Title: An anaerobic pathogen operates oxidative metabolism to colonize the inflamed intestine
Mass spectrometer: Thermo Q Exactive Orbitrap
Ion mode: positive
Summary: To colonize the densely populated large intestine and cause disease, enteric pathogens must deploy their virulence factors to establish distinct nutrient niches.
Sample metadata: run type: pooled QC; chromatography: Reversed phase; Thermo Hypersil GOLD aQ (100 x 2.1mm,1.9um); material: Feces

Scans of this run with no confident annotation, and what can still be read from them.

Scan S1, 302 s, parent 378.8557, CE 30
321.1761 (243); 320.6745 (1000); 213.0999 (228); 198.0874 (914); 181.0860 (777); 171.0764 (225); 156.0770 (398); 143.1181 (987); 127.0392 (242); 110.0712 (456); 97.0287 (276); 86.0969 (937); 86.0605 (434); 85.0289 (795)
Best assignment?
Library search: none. No formula scored well. Fragments with one fitting formula: 143.1181 C7H15N2O+, 110.0712 C5H8N3+, 86.0969 C5H12N+, 86.0605 C4H8NO+, 85.0289 C4H5O2+. Possible markers: 110.0712 (histidine immonium), 86.0969 (leucine or isoleucine immonium).

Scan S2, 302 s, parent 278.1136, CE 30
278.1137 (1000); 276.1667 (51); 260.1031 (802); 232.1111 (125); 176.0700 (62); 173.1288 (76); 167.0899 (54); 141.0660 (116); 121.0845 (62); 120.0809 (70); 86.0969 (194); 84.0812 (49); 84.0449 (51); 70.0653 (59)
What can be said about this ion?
Likely formula C13H15N3O4 ([M+H]+, ion C13H16N3O4+). Estimated probability 0.88. The spectrum may be mixed.

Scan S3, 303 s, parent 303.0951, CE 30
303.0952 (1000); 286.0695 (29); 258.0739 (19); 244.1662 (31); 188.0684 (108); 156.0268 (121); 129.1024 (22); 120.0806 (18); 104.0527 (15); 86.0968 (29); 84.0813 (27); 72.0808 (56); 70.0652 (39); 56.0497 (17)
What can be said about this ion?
[M+Na]+ of C13H16N2O5; a weak lead is beta-aspartyl-phenylalanine, NC(CC(=O)NC(Cc1ccccc1)C(=O)O)C(=O)O or something close to it. Estimated probability 0.50.
Ranked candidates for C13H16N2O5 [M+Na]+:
0.27 beta-aspartyl-phenylalanine, NC(CC(=O)NC(Cc1ccccc1)C(=O)O)C(=O)O
0.03 Asp-Phe, NC(CC(=O)O)C(=O)NC(Cc1ccccc1)C(=O)O
0.70 not listed

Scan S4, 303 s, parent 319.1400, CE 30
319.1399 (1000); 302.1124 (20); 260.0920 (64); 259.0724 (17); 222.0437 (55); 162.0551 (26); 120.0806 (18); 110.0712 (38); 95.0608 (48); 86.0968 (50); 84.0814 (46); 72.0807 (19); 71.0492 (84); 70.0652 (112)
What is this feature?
Tentative composition C15H19N4O4+. Another ion of the same compound would help confirm this. Estimated probability 0.77.

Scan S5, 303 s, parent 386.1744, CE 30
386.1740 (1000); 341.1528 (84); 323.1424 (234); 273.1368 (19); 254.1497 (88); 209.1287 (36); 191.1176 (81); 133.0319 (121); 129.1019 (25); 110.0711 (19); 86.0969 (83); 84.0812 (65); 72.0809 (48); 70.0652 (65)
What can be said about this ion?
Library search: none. Formula candidates: C17H28N3O5S+, score 0.57. If right, neutral C17H27N3O5S, [M+H]+. Mass differences fit CH3NO to 341.1528. Fragments with one fitting formula: 129.1019 C6H13N2O+, 86.0969 C5H12N+, 84.0812 C5H10N+, 72.0809 C4H10N+, 70.0652 C4H8N+. Possible markers: 86.0969 (leucine or isoleucine immonium), 84.0812 (lysine or pipecolate immonium), 70.0652 (proline immonium).

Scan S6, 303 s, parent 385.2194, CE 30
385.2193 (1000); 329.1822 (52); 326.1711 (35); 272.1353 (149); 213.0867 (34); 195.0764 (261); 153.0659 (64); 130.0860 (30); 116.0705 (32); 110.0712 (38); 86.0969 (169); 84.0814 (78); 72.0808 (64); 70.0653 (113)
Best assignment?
Tentative composition C16H29N6O5+. Estimated probability 0.85.

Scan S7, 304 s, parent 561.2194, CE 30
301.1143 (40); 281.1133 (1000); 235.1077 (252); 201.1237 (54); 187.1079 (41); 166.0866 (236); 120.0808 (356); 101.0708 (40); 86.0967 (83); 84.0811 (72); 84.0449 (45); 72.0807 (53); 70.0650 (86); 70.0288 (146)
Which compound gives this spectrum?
Likely formula C13H16N2O5 ([2M+H]+, ion C26H33N4O10+). Another ion of the same compound would help confirm this. Estimated probability 0.86.

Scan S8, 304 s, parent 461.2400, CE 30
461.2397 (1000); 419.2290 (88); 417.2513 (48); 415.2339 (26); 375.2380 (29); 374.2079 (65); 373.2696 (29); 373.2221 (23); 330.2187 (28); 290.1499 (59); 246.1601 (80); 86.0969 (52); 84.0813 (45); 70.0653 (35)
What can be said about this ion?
Likely formula C23H32N4O6 ([M+H]+, ion C23H33N4O6+). Estimated probability 0.83.

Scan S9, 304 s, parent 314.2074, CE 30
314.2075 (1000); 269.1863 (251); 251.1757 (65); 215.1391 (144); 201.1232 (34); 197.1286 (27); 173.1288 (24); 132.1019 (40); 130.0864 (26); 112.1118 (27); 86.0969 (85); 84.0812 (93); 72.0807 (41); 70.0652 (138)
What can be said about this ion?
Likely formula C15H27N3O4 ([M+H]+, ion C15H28N3O4+). This scan alone may not settle the call. Estimated probability 0.84.

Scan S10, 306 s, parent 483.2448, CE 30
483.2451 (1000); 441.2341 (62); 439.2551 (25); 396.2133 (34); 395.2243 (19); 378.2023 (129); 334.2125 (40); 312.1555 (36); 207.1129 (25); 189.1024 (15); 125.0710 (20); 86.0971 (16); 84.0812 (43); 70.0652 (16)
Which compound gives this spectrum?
Likely formula C22H34N4O8 ([M+H]+, ion C22H35N4O8+). Class: Carboxylic acids and derivatives. Estimated probability 0.82.

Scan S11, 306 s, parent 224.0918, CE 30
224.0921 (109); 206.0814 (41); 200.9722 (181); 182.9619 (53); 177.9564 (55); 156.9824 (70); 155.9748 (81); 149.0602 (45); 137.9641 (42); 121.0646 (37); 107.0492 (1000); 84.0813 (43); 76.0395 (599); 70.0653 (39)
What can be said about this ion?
[M+H]+ of C11H13NO4, probably 2-[3-(4-hydroxyphenyl)propanoylamino]acetic acid, O=C(O)CNC(=O)CCc1ccc(O)cc1. Class: Carboxylic acids and derivatives. Estimated probability 0.74.
Ranked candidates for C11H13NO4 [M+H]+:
0.74 2-[3-(4-hydroxyphenyl)propanoylamino]acetic acid, O=C(O)CNC(=O)CCc1ccc(O)cc1
0.26 not listed

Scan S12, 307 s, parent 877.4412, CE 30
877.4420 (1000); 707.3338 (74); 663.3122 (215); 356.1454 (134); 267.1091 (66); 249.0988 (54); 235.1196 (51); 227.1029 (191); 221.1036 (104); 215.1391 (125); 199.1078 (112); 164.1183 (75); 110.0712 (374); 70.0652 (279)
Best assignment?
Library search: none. No formula scored well. Fragments with one fitting formula: 164.1183 C9H14N3+, 110.0712 C5H8N3+, 70.0652 C4H8N+. Possible markers: 110.0712 (histidine immonium), 70.0652 (proline immonium).

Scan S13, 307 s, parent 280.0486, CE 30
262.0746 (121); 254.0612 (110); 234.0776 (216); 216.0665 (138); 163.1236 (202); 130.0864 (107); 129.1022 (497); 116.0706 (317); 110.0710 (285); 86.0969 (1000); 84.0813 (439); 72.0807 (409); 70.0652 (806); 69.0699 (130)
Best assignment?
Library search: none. No formula scored well. Fragments with one fitting formula: 116.0706 C5H10NO2+, 86.0969 C5H12N+, 84.0813 C5H10N+, 72.0807 C4H10N+, 70.0652 C4H8N+. Possible markers: 86.0969 (leucine or isoleucine immonium), 84.0813 (lysine or pipecolate immonium), 70.0652 (proline immonium).

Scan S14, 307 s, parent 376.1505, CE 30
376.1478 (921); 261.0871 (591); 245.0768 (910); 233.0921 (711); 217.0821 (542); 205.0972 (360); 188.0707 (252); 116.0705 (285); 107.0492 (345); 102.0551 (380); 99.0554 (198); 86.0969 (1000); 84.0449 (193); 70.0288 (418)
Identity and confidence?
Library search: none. Formula candidates: C18H22N3O6+, score 0.94. If right, neutral C18H21N3O6, [M+H]+. Fragments with one fitting formula: 116.0705 C5H10NO2+, 107.0492 C7H7O+, 102.0551 C4H8NO2+, 86.0969 C5H12N+, 70.0288 C3H4NO+. Possible markers: 86.0969 (leucine or isoleucine immonium). The spectrum may be mixed.

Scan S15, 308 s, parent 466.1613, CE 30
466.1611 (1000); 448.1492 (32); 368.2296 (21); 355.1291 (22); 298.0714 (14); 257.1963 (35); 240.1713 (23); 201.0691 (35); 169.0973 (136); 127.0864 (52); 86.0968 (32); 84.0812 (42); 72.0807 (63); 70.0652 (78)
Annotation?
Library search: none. Formula candidates: C24H24N3O7+, score 0.52; C25H28N3O2S2+, score 0.36. If right, neutral C24H23N3O7, [M+H]+. Fragments with one fitting formula: 169.0973 C8H13N2O2+, 127.0864 C6H11N2O+, 84.0812 C5H10N+, 72.0807 C4H10N+, 70.0652 C4H8N+. Possible markers: 84.0812 (lysine or pipecolate immonium), 70.0652 (proline immonium).

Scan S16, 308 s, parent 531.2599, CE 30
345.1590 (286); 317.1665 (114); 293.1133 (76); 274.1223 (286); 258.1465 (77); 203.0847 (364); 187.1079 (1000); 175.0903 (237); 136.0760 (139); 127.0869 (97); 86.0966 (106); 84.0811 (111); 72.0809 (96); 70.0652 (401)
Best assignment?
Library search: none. Formula candidates: C22H39N6O7S+, score 0.08. Fragments with one fitting formula: 136.0760 C8H10NO+, 127.0869 C6H11N2O+, 86.0966 C5H12N+, 84.0811 C5H10N+, 70.0652 C4H8N+. Possible markers: 70.0652 (proline immonium).

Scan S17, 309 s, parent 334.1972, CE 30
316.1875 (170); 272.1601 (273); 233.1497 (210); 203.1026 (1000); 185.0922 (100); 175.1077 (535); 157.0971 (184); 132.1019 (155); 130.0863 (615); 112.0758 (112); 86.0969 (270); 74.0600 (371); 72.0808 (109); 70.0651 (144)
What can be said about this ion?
[M+H]+ of C14H27N3O6; a weak lead is Thr-Thr-Leu, CC(C)CC(NC(=O)C(NC(=O)C(N)C(C)O)C(C)O)C(=O)O or something close to it. Class: Polypeptides. Estimated probability 0.51.
Ranked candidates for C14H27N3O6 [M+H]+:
0.15 Thr-Thr-Leu, CC(C)CC(NC(=O)C(NC(=O)C(N)C(C)O)C(C)O)C(=O)O
0.11 Thr-Thr-Ile, CCC(C)C(NC(=O)C(NC(=O)C(N)C(C)O)C(C)O)C(=O)O
0.74 not listed

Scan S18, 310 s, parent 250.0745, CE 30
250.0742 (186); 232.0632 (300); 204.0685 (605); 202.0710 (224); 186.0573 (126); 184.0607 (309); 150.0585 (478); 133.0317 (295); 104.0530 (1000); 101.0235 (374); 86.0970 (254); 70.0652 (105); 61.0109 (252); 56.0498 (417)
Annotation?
[M+H]+ of C9H15NO5S, probably N-succinyl methionine, CSCCC(NC(=O)CCC(=O)O)C(=O)O. Class: Carboxylic acids and derivatives. Estimated probability 0.74.
Ranked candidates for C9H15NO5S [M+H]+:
0.74 N-succinyl methionine, CSCCC(NC(=O)CCC(=O)O)C(=O)O
0.26 not listed

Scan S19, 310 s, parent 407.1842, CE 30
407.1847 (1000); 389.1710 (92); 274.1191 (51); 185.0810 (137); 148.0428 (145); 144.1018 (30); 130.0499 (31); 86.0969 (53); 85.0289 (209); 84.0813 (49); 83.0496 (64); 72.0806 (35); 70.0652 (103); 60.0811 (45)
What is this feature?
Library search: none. Formula candidates: C17H31N2O7S+, score 0.17. Fragments with one fitting formula: 86.0969 C5H12N+, 85.0289 C4H5O2+, 84.0813 C5H10N+, 83.0496 C5H7O+, 70.0652 C4H8N+. Possible markers: 86.0969 (leucine or isoleucine immonium), 85.0289 (the acylcarnitine marker), 84.0813 (lysine or pipecolate immonium).

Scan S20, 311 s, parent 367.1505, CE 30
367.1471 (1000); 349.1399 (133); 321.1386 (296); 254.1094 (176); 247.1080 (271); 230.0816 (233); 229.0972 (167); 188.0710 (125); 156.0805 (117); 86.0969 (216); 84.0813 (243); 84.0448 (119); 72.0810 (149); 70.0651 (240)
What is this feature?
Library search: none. No formula scored well. Mass differences fit H2O to 349.1399. Fragments with one fitting formula: 86.0969 C5H12N+, 84.0813 C5H10N+, 84.0448 C4H6NO+, 72.0810 C4H10N+, 70.0651 C4H8N+. Possible markers: 84.0813 (lysine or pipecolate immonium), 84.0448 (glutamate or glutamine fragment), 70.0651 (proline immonium).

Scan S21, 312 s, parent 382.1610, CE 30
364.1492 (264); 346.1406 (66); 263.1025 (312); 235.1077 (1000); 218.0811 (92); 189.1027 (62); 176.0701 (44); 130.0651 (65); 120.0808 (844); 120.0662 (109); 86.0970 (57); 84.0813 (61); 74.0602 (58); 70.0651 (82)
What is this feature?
[M+H]+ of C17H23N3O7; probably Asp-Phe-Thr, CC(O)C(NC(=O)C(Cc1ccccc1)NC(=O)C(N)CC(=O)O)C(=O)O or a near isomer. Class: Polypeptides. Estimated probability 0.74.
Ranked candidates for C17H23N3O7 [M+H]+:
0.74 Asp-Phe-Thr, CC(O)C(NC(=O)C(Cc1ccccc1)NC(=O)C(N)CC(=O)O)C(=O)O
0.26 not listed

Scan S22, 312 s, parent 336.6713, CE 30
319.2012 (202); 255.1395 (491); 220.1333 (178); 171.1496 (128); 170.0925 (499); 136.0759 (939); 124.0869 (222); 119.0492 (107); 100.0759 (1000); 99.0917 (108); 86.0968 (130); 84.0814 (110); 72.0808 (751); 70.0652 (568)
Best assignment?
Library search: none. No formula scored well. Fragments with one fitting formula: 136.0759 C8H10NO+, 124.0869 C6H10N3+, 100.0759 C5H10NO+, 72.0808 C4H10N+, 70.0652 C4H8N+. Possible markers: 136.0759 (tyrosine immonium), 70.0652 (proline immonium). The spectrum may be mixed.

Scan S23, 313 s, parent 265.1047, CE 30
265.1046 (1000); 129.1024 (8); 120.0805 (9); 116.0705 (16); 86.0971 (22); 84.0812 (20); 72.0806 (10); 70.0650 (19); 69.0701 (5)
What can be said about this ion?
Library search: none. No formula scored well. Fragments with one fitting formula: 120.0805 C8H10N+, 116.0705 C5H10NO2+, 84.0812 C5H10N+, 72.0806 C4H10N+, 70.0650 C4H8N+. Possible markers: 120.0805 (phenylalanine immonium), 84.0812 (lysine or pipecolate immonium), 70.0650 (proline immonium).

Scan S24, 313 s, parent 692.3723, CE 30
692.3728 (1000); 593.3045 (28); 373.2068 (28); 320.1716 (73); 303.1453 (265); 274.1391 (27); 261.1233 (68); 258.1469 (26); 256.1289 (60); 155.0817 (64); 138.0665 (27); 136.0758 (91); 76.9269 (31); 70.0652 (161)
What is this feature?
Likely formula C31H49N9O9 ([M+H]+, ion C31H50N9O9+). Class: Polypeptides. Estimated probability 0.88.
Ranked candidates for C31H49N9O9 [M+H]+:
0.14 CC(C)C(NC(=O)C(NC(=O)CNC(=O)C1CCCN1C(=O)C(CCCNC(=N)N)NC(=O)C(N)Cc1ccc(O)cc1)C(C)O)C(=O)O (in silico)
0.86 not listed

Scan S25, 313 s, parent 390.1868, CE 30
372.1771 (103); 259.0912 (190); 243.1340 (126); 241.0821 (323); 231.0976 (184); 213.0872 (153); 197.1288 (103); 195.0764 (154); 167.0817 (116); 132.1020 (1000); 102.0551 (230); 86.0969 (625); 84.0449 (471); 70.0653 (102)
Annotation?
[M+H]+ of C16H27N3O8; a weak lead is Glu-Glu-Leu, CC(C)CC(NC(=O)C(CCC(=O)O)NC(=O)C(N)CCC(=O)O)C(=O)O or something close to it. Class: Polypeptides. Estimated probability 0.52.
Ranked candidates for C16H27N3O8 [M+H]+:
0.34 Glu-Glu-Leu, CC(C)CC(NC(=O)C(CCC(=O)O)NC(=O)C(N)CCC(=O)O)C(=O)O
0.10 Glu-Glu-Ile, CCC(C)C(NC(=O)C(CCC(=O)O)NC(=O)C(N)CCC(=O)O)C(=O)O
0.56 not listed

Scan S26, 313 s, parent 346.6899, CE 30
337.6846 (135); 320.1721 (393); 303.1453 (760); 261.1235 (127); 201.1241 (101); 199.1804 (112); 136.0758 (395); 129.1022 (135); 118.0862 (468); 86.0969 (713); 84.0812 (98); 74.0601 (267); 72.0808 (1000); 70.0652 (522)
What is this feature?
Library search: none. No formula scored well. Fragments with one fitting formula: 136.0758 C8H10NO+, 118.0862 C5H12NO2+, 86.0969 C5H12N+, 72.0808 C4H10N+, 70.0652 C4H8N+. Possible markers: 136.0758 (tyrosine immonium), 86.0969 (leucine or isoleucine immonium), 70.0652 (proline immonium).

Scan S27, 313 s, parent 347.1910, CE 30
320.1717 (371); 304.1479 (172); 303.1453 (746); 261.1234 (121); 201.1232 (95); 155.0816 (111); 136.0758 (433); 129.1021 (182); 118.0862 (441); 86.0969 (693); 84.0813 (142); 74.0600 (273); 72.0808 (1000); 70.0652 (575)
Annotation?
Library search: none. No formula scored well. Fragments with one fitting formula: 136.0758 C8H10NO+, 118.0862 C5H12NO2+, 86.0969 C5H12N+, 72.0808 C4H10N+, 70.0652 C4H8N+. Possible markers: 136.0758 (tyrosine immonium), 86.0969 (leucine or isoleucine immonium), 70.0652 (proline immonium). The spectrum may be mixed.

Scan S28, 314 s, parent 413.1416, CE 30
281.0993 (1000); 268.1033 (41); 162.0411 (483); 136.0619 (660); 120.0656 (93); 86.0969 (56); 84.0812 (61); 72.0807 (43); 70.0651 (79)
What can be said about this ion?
[M+H]+ of C15H20N6O8, probably N6-Threonylcarbamoyladenosine, CC(O)C(NC(=O)Nc1ncnc2c1ncn2C1OC(CO)C(O)C1O)C(=O)O. Class: Purine nucleosides. Estimated probability 0.75.
Ranked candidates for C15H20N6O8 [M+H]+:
0.75 N6-Threonylcarbamoyladenosine, CC(O)C(NC(=O)Nc1ncnc2c1ncn2C1OC(CO)C(O)C1O)C(=O)O
0.25 not listed

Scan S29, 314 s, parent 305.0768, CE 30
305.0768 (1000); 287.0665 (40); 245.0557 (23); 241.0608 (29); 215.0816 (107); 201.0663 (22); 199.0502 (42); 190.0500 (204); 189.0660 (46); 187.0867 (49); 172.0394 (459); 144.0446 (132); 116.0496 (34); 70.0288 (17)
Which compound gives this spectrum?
[M+H]+ of C14H12N2O6; a weak lead is 2-(2-oxo-1,2-dihydroquinoline-4-carboxamido)succinic acid, O=C(O)CC(NC(=O)c1cc(O)nc2ccccc12)C(=O)O or something close to it. Class: Carboxylic acids and derivatives. Estimated probability 0.51.
Ranked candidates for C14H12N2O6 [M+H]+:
0.30 2-(2-oxo-1,2-dihydroquinoline-4-carboxamido)succinic acid, O=C(O)CC(NC(=O)c1cc(O)nc2ccccc12)C(=O)O
0.70 not listed
